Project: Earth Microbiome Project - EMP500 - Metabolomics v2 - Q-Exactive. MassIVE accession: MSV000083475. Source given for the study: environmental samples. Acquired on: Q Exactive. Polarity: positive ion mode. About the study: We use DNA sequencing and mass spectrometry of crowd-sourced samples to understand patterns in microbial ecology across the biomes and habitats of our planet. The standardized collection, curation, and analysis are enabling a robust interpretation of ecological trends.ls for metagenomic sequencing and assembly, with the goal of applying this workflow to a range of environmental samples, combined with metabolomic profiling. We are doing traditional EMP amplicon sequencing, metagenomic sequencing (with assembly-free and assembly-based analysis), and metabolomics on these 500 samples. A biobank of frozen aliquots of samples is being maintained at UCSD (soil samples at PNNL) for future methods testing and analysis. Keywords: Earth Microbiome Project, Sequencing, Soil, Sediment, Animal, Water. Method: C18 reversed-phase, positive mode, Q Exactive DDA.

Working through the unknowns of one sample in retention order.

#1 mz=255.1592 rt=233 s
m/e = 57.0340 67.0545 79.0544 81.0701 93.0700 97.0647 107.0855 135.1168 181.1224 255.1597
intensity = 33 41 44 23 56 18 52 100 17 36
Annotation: Peaks explained: 135.1168 C10H15+, 107.0855 C8H11+, 93.0700 C7H9+. C14H23O4+; most likely C14H22O4 as [M+H]+. No structure assigned.

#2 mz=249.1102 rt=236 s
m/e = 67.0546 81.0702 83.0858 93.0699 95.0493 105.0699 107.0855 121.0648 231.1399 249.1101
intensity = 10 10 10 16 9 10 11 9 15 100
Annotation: C12H18NaO4+; most likely C12H18O4 as [M+Na]+. No structure assigned. A better scan would help confirm this.

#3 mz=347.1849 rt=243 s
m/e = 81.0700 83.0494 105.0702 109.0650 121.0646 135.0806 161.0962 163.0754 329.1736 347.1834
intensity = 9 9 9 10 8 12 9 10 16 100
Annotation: Mass differences fit H2O to 329.1736. Composition C20H27O5+; not identified further.

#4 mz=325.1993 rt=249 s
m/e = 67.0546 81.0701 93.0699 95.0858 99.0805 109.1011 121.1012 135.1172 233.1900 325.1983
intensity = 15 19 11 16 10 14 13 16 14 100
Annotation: Fragments with one fitting formula: 135.1172 C10H15+, 95.0858 C7H11+, 81.0701 C6H9+. Formula: undetermined. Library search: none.

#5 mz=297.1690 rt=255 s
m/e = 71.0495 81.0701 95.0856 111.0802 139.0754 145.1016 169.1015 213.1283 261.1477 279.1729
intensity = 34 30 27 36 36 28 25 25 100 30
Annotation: Mass differences fit 2 H2O to 261.1477. Best ion formula, uncertain: C16H25O5+. This ion alone may not settle the call.

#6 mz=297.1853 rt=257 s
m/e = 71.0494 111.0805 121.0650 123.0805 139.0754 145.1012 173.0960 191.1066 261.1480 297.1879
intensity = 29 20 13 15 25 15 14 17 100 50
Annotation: Fragments with one fitting formula: 139.0754 C8H11O2+, 111.0805 C7H11O+, 71.0494 C4H7O+. Formula: undetermined. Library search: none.

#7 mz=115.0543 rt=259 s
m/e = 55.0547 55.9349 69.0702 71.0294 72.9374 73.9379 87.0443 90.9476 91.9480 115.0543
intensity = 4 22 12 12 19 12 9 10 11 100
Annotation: Likely inorganic or metal-containing ion. A better scan would help confirm this.

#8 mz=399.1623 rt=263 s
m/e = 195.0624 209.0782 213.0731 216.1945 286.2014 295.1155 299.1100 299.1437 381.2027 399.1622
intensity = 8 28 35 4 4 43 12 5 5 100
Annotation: C17H28NaO9+; most likely C17H28O9 as [M+Na]+. No structure assigned. Likely class: Carboxylic acids and derivatives. A better scan would help confirm this.
Chance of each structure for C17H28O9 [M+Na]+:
COC(=O)CC(C)OC(=O)CC(C)OC(=O)CC(C)OC(=O)CC(C)O (in silico): 16%
not listed: 84%

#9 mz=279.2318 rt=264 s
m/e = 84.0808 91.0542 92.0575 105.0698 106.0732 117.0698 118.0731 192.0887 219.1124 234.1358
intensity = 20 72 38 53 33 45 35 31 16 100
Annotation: Fragments with one fitting formula: 105.0698 C8H9+, 91.0542 C7H7+. Commonly read as 91.0542 (benzyl or tropylium), though other structures fit. Formula: undetermined. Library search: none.

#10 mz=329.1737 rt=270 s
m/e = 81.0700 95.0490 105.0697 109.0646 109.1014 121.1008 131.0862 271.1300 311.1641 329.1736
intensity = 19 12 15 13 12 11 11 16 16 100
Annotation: Mass differences fit H2O to 311.1641. Best ion formula, uncertain: C20H25O4+. A better scan would help confirm this.

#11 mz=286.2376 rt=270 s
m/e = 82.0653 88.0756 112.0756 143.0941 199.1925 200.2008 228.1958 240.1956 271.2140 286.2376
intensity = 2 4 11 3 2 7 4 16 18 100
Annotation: Mass differences fit C2H6O to 240.1956. Best ion formula, uncertain: C16H32NO3+.

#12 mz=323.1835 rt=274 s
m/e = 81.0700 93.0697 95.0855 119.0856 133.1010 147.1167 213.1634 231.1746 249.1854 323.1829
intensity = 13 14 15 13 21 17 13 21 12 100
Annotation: Fragments with one fitting formula: 147.1167 C11H15+, 133.1010 C10H13+, 95.0855 C7H11+. Ranked ion formulas (unconfirmed): C16H28NaO5+ 0.22. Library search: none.

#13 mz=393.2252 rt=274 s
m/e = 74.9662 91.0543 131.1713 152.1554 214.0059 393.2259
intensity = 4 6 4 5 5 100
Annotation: Best ion formula, uncertain: C20H34NaO6+. A better scan would help confirm this.

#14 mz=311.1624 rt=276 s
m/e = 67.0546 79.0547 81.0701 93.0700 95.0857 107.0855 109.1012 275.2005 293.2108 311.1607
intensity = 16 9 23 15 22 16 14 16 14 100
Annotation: Fragments with one fitting formula: 95.0857 C7H11+, 81.0701 C6H9+, 67.0546 C5H7+. Formula: undetermined. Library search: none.

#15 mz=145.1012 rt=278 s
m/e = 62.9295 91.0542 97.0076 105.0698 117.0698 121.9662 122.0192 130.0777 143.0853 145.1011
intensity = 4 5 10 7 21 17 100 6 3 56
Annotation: Mass differences fit C2H4 to 117.0698. Fragment formulas: 117.0698 C9H9+, 105.0698 C8H9+, 91.0542 C7H7+. Composition C11H13+; not identified further. Much of the strong signal is not assigned to this ion.

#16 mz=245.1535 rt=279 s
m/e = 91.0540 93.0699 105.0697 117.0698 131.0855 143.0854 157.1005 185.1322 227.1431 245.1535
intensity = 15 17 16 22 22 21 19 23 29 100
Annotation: Mass differences fit H2O to 227.1431, C2H4O2 to 185.1322. Fragments with one fitting formula: 143.0854 C11H11+, 131.0855 C10H11+, 117.0698 C9H9+. Formula: undetermined. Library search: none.

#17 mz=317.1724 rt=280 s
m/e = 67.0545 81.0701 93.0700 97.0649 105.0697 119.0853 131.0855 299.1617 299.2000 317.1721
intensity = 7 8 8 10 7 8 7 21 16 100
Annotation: Mass differences fit H2O to 299.1617. C17H26NaO4+; most likely C17H26O4 as [M+Na]+. No structure assigned. This ion alone may not settle the call.

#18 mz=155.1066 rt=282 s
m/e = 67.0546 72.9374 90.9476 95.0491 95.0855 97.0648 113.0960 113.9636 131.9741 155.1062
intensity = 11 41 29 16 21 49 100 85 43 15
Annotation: Mass differences fit C2H2O to 113.0960, C2H4O2 to 95.0855. C9H15O2+; most likely C9H14O2 as [M+H]+. No structure assigned.

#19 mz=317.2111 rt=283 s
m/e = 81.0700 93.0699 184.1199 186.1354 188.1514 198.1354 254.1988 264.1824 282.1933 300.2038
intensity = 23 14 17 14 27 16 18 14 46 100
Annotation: Best ion formula, uncertain: C20H29O3+. Much of the strong signal is not assigned to this ion.

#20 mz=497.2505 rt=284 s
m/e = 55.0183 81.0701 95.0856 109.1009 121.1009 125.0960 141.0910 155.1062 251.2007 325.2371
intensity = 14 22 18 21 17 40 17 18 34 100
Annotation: Tentatively the lipid LPG 16:2;O (C22H41O10P, [M+H]+). A better scan would help confirm this.

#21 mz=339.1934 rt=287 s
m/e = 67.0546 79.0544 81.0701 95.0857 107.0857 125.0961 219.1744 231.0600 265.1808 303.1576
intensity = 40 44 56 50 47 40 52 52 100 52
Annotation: Fragments with one fitting formula: 107.0857 C8H11+, 95.0857 C7H11+, 81.0701 C6H9+. Formula: undetermined. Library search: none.

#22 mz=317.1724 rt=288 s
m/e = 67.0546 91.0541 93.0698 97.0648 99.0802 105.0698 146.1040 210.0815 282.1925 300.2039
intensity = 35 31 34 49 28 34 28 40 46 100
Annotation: Best ion formula, uncertain: C17H26NaO4+. This ion alone may not settle the call.

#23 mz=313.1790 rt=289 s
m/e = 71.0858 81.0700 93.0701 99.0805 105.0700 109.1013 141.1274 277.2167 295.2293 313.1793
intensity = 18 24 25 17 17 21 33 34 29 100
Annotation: C20H25O3+; most likely C20H26O4 as [M+H-H2O]+. No structure assigned. A better scan would help confirm this.

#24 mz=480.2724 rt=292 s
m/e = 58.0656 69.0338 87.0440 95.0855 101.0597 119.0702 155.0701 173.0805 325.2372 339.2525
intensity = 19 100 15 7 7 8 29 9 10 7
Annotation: Best ion formula, uncertain: C24H43KNO6+. This ion alone may not settle the call.

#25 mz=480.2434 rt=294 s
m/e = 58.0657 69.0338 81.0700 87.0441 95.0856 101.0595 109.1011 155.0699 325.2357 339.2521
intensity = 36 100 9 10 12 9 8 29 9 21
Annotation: Composition C21H38NO11+; not identified further. Likely class: Carboxylic acids and derivatives. A better scan would help confirm this.

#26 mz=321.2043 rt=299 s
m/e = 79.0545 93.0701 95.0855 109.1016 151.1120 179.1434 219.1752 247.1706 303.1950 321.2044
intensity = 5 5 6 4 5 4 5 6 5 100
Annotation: C17H30NaO4+; most likely C17H30O4 as [M+Na]+. No structure assigned. A better scan would help confirm this.

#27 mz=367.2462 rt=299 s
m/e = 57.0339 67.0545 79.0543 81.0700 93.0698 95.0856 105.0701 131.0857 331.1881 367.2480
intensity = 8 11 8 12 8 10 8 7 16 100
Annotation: Fragments with one fitting formula: 95.0856 C7H11+, 81.0700 C6H9+, 67.0545 C5H7+. Formula: undetermined. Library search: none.

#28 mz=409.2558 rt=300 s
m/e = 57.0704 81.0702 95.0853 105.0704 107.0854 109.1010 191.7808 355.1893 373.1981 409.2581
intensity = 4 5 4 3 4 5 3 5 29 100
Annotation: Best ion formula, uncertain: C21H38NaO6+. A better scan would help confirm this.

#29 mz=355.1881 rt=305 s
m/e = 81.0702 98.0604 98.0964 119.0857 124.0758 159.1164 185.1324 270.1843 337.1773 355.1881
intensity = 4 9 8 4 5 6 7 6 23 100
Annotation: Mass differences fit H2O to 337.1773. Best ion formula, uncertain: C20H28NaO4+.
Chance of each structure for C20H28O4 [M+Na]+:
PGB3 (LMFA03010141), CCC=CCC(O)C=CC1=C(CC=CCCCC(=O)O)C(=O)CC1: 14%
not listed: 86%

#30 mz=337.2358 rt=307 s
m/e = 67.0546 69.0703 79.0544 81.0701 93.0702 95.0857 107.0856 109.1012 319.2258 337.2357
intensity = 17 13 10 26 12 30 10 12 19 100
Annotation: Mass differences fit H2O to 319.2258. C18H34NaO4+; most likely C18H34O4 as [M+Na]+. No structure assigned. A better scan would help confirm this.
